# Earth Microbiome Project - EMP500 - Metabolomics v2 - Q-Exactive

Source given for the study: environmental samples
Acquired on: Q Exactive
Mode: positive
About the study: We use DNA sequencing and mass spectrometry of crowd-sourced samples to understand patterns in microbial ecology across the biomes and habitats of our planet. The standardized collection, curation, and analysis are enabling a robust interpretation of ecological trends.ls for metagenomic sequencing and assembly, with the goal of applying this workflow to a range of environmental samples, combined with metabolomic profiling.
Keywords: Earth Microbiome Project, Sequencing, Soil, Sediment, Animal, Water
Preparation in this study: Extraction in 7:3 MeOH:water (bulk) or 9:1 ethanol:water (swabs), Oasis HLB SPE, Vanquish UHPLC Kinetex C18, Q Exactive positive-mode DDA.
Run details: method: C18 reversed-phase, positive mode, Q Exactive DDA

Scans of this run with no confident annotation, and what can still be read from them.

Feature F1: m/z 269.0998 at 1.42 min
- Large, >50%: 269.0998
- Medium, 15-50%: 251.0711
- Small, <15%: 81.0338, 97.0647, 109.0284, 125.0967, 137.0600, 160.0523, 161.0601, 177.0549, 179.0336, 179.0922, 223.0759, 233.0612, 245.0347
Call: The ion is C11H18NaO6+. Another ion of the same compound would help confirm this.

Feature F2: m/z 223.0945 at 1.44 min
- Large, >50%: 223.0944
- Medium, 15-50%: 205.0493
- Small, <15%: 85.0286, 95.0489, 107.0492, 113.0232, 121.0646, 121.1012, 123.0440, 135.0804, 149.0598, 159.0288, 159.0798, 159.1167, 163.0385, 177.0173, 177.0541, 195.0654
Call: Best ion formula, uncertain: C10H16NaO4+. Another ion of the same compound would help confirm this.
Peaks: 85.0286: C4H5O2+ loss of C6H11NaO2; 95.0489: C6H7O+ loss of C4H9NaO3; 107.0492: C7H7O+ loss of C3H9NaO3; 113.0232: C5H5O3+ loss of C5H11NaO; 121.0646: C8H9O+ loss of C2H7NaO3; 123.0440: C7H7O2+ loss of C3H9NaO2; 135.0804: C9H11O+ loss of CH5NaO3; 149.0598: C9H9O2+ loss of CH7NaO2; 223.0944: C10H16NaO4+ precursor

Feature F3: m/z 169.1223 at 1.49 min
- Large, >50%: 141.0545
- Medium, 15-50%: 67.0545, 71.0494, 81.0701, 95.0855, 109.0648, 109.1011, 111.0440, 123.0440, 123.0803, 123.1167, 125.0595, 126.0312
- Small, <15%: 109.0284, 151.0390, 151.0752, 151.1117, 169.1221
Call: Likely formula C10H16O2 ([M+H]+, ion C10H17O2+).
Peaks: 67.0545: C5H7+ loss of C5H10O2; 71.0494: C4H7O+ loss of C6H10O; 81.0701: C6H9+ loss of C4H8O2; 95.0855: C7H11+ loss of C3H6O2; 109.0648: C7H9O+ loss of C3H8O; 109.1011: C8H13+ loss of C2H4O2; 111.0440: C6H7O2+ loss of C4H10; 123.0803: C8H11O+ loss of C2H6O; 123.1167: C9H15+ loss of CH2O2; 125.0595: C7H9O2+ loss of C3H8; 151.1117: C10H15O+ loss of H2O; 169.1221: C10H17O2+ precursor

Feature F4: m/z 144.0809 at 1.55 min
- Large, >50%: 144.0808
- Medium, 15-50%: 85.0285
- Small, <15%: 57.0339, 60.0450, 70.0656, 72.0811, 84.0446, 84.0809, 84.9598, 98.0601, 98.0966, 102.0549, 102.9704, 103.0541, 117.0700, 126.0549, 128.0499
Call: The ion is C10H10N+. A better scan would help confirm this.

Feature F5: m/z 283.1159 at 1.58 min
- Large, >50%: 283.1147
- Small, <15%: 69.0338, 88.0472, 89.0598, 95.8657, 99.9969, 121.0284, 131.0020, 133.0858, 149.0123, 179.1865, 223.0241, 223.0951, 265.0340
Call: Losses from the precursor: C2H4O2 to 223.0951. Small ions: 89.0598 C4H9O2+, 69.0338 C4H5O+. Possible markers: 89.0598 (polyethylene glycol unit).

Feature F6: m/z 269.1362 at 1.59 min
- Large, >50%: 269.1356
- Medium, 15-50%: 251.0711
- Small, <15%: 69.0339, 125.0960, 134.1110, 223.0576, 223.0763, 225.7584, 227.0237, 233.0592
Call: Small ions: 125.0960 C8H13O+, 69.0339 C4H5O+.

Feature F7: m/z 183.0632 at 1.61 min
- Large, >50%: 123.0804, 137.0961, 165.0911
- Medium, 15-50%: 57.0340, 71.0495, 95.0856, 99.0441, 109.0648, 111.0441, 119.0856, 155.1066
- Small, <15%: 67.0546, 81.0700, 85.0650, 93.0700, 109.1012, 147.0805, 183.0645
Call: Small ions: 123.0804 C8H11O+, 111.0441 C6H7O2+, 99.0441 C5H7O2+, 85.0650 C5H9O+, 81.0700 C6H9+, 71.0495 C4H7O+, 67.0546 C5H7+, 57.0340 C3H5O+.

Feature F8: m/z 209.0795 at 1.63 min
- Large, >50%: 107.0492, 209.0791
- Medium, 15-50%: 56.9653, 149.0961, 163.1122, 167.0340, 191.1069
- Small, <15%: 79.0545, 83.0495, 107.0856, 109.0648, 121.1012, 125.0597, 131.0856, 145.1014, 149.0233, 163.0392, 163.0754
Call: Small ions: 149.0961 C10H13O+, 131.0856 C10H11+, 125.0597 C7H9O2+, 109.0648 C7H9O+, 107.0856 C8H11+, 107.0492 C7H7O+, 83.0495 C5H7O+, 79.0545 C6H7+.
